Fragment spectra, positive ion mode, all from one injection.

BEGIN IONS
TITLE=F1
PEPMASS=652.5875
83.085 37 C6H11+
88.028 19
88.112 40
95.085 55 C7H11+
97.101 25 C7H13+
109.101 27 C8H13+
111.044 54 C6H7O2+
123.117 25 C9H15+
135.870 21
141.144 21
272.991 23
339.289 94 C21H39O3+
353.305 100
617.552 66
END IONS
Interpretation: The ion is C40H78NO5+. Confidence 1.00. Eluted at 17.5 min. CE 30.

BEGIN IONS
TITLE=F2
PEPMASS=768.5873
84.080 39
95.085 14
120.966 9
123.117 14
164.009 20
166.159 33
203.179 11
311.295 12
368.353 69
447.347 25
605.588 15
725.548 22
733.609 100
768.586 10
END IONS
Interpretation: Small ions: 166.159 C11H20N+, 123.117 C9H15+, 95.085 C7H11+, 84.080 C5H10N+. Possible markers: 84.080 (lysine or pipecolate immonium). The spectrum may be mixed. Eluted at 17.5 min. CE 30.

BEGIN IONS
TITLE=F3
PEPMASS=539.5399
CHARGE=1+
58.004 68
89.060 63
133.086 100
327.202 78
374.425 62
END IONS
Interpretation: Best ion formula, uncertain: C35H71O3+. This scan alone may not settle the call. The spectrum may be mixed. Eluted at 17.5 min. CE 30.

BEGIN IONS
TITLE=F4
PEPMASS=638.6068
83.085 3
95.086 5 C7H11+
97.101 4
121.101 4 C9H13+
238.252 25 C16H32N+
250.253 100 C17H32N+
268.263 13 C17H34NO+
325.273 20 C20H37O3+
353.305 21 C22H41O3+
370.368 3
590.587 4
602.585 11 C40H76NO2+
603.530 12
620.600 3
END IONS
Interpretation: Likely the lipid Cer 40:1;O3 (C40H79NO4, [M+H]+). Confidence 0.84. The spectrum may be mixed. Eluted at 17.5 min. CE 30.

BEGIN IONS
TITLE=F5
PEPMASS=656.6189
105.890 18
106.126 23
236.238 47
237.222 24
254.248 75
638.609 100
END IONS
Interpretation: Best ion formula, uncertain: C40H82NO5+. Eluted at 17.5 min. CE 30.

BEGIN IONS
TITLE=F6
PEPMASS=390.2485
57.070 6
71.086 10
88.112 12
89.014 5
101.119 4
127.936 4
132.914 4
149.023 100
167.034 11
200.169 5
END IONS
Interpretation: Small ions: 88.112 C5H14N+, 71.086 C5H11+, 57.070 C4H9+. Eluted at 17.6 min. CE 30.

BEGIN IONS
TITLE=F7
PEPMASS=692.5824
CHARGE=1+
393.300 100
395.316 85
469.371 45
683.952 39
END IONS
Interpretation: Best ion formula, uncertain: C42H78NO6+. Eluted at 17.5 min. CE 30.

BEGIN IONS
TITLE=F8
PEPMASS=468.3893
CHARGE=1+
80.984 34
88.112 63
89.059 93
133.086 100
283.175 77 C12H27O7+
END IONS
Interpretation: Best ion formula, uncertain: C24H54NO7+. Confidence 0.82. Eluted at 17.5 min. CE 30.

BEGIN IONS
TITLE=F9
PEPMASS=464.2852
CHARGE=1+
74.096 100 C4H12N+
88.112 45 C5H14N+
102.128 27 C6H16N+
347.253 20
END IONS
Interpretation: Best ion formula, uncertain: C22H42NO9+. This ion alone may not settle the call. Confidence 0.51. The spectrum may be mixed. Eluted at 17.6 min. CE 30.

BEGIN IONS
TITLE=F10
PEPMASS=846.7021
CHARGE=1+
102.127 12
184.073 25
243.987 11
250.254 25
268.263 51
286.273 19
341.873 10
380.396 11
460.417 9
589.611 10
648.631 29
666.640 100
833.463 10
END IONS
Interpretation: The ion is C48H96NO10+. Eluted at 17.6 min. CE 30.

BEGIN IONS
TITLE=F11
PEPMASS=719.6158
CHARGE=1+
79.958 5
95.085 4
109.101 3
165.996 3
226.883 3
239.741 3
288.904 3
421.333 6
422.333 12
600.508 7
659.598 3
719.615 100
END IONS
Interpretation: Small ions: 109.101 C8H13+, 95.085 C7H11+. Eluted at 17.5 min. CE 30.

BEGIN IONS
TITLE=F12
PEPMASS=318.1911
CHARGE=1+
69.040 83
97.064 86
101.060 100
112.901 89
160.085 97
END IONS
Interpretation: Best ion formula, uncertain: C15H28NO6+. This scan alone may not settle the call. Some main peaks are unassigned, so the spectrum may be mixed. Eluted at 17.5 min. CE 30.

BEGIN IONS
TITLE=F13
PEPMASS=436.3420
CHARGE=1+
57.070 11 C4H9+
71.086 8 C5H11+
90.881 5
149.023 100 C8H5O3+
167.034 18 C8H7O4+
299.275 6
END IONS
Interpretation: C26H46NO4+; most likely C26H42O4 as [M+NH4]+. No structure assigned. Confidence 0.92. Eluted at 17.6 min. CE 30.
Candidates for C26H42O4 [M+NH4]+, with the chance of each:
- Dinonyl phthalate, CCCCCCCCCOC(=O)c1ccccc1C(=O)OCCCCCCCCC, p=0.11
- Octyl decyl phthalate, CCCCCCCCCCOC(=O)c1ccccc1C(=O)OCCCCCCCC, p=0.05
- 1-O-heptyl 2-O-undecyl benzene-1,2-dicarboxylate, CCCCCCCCCCCOC(=O)c1ccccc1C(=O)OCCCCCCC, p=0.04
- bis(2-ethylheptyl) benzene-1,2-dicarboxylate, CCCCCC(CC)COC(=O)c1ccccc1C(=O)OCC(CC)CCCCC, p=0.03
- not listed, p=0.77

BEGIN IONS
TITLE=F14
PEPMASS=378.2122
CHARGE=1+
57.033 85 C3H5O+
82.089 58
99.044 100 C5H7O2+
314.357 66
END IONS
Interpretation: Best ion formula, uncertain: C17H32NO8+. This scan alone may not settle the call. Confidence 0.83. Eluted at 17.6 min. CE 30.

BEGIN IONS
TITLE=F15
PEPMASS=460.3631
59.060 100
88.112 72
102.128 57
119.086 75 C9H11+
159.065 100 C7H11O4+
193.088 29
206.896 32
383.317 91
END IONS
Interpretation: Best ion formula, uncertain: C25H50NO6+. Confidence 0.80. The spectrum may be mixed. Eluted at 17.6 min. CE 30.

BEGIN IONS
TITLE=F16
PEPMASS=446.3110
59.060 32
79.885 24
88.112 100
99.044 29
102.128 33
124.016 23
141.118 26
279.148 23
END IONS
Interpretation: Small ions: 102.128 C6H16N+, 99.044 C5H7O2+, 88.112 C5H14N+, 59.060 C2H7N2+. The spectrum may be mixed. Eluted at 17.5 min. CE 30.

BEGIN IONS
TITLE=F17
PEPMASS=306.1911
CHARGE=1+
97.065 70 C6H9O+
113.060 100 C6H9O2+
149.153 61
173.866 61
END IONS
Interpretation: Best ion formula, uncertain: C14H28NO6+. Confidence 0.51. Eluted at 17.5 min. CE 30.

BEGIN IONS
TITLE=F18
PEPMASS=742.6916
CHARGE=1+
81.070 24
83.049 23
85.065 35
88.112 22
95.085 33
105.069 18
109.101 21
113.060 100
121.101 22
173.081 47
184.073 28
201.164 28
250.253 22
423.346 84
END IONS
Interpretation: Formula candidates: C45H92NO6+, score 0.69. Under C45H92NO6+: fragments: 250.253 C17H32N+, 201.164 C15H21+, 173.081 C8H13O4+, 121.101 C9H13+, 113.060 C6H9O2+, 109.101 C8H13+, 105.069 C8H9+, 95.085 C7H11+, 85.065 C5H9O+, 83.049 C5H7O+, 81.070 C6H9+. Eluted at 17.5 min. CE 30.

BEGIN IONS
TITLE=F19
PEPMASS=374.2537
59.060 31
74.096 35 C4H12N+
87.044 37 C4H7O2+
88.112 100 C5H14N+
169.085 32
END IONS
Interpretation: Best ion formula, uncertain: C19H36NO6+. This scan alone may not settle the call. Confidence 0.88. The spectrum may be mixed. Eluted at 17.5 min. CE 30.

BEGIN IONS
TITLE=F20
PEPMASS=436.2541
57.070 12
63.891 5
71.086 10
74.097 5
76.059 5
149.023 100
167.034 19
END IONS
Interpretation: Small ions: 74.097 C4H12N+, 71.086 C5H11+, 57.070 C4H9+. The spectrum may be mixed. Eluted at 17.5 min. CE 30.

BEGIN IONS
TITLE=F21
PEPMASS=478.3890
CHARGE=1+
59.060 6
83.893 3
88.112 100 C5H14N+
99.044 4
END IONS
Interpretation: Best ion formula, uncertain: C29H52NO4+. Confidence 0.76. Eluted at 17.5 min. CE 30.

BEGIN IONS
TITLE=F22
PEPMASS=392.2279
57.070 10 C4H9+
71.026 3
71.085 13 C5H11+
88.112 11
124.097 3
149.023 100 C8H5O3+
150.027 42
167.034 6 C8H7O4+
168.037 4
END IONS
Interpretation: Best ion formula, uncertain: C18H34NO8+. This spectrum alone may not be enough to confirm it. Confidence 0.73. The spectrum may be mixed. Eluted at 17.6 min. CE 30.

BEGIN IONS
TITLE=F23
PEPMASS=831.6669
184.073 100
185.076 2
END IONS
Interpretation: Lipid PC 39:1 (C47H92NO8P, [M+H]+); chains and positions are not fixed. What was isolated is the M+1 isotope of that ion. Confidence 0.92. The spectrum may be mixed. Eluted at 17.5 min. CE 30.

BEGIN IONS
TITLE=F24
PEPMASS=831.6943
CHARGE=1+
184.073 100 C5H15NO4P+
185.077 3
END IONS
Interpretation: C47H96N2O7P+; most likely C47H95N2O7P as [M+H]+. No structure assigned. Confidence 0.85. Eluted at 17.5 min. CE 30.

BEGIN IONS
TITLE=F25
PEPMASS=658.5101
89.059 98 C4H9O2+
133.085 100 C6H13O3+
157.809 21
307.144 19
387.945 20
549.313 20
586.030 22
END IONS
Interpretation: C33H72NO11+; most likely C33H68O11 as [M+NH4]+. No structure assigned. Confidence 0.74. Eluted at 17.6 min. CE 30.
Candidates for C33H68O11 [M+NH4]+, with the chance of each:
- C13-Alcohol-10-ethoxylate, CCCCCCCCCCCCCOCCOCCOCCOCCOCCOCCOCCOCCOCCOCCO, p=0.20
- not listed, p=0.80

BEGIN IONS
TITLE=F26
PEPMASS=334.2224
97.065 100 C6H9O+
113.060 74 C6H9O2+
139.922 54
243.839 46
END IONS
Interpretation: Best ion formula, uncertain: C16H32NO6+. Confidence 0.71. The spectrum may be mixed. Eluted at 17.6 min. CE 30.
Candidates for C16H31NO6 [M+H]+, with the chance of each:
- CNC1C(C)OC(OC2C(C)OC(OC)CC2OC)CC1OC, p=0.10
- not listed, p=0.90

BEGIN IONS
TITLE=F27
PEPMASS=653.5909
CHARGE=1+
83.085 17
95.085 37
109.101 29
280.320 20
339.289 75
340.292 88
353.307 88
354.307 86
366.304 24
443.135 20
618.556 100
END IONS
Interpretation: Tentatively the lipid Cer 40:2;O4 (C40H77NO5, [M+H]+). What was isolated is the M+1 isotope of that ion. Confidence 0.66. Eluted at 17.6 min. CE 30.

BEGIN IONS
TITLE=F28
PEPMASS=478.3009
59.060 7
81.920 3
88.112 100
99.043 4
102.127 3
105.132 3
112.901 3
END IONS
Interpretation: Small ions: 88.112 C5H14N+, 59.060 C2H7N2+. The spectrum may be mixed. Eluted at 17.6 min. CE 30.

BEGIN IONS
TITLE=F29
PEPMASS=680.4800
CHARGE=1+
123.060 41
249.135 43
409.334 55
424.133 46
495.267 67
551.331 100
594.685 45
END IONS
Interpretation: Best ion formula, uncertain: C42H67NO4P+. This scan alone may not settle the call. Eluted at 17.5 min. CE 30.

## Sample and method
Species: Caenorhabditis elegans
Mass spectrometer: Thermo Orbitrap ID-X Tribrid
Material: whole worms (day 1 adults)
Time: day 1 adult
Genotype: wild type
Method: positive mode lipidomics, C18
Medium: NGM plates with OP50, 51 mM NaCl
Sample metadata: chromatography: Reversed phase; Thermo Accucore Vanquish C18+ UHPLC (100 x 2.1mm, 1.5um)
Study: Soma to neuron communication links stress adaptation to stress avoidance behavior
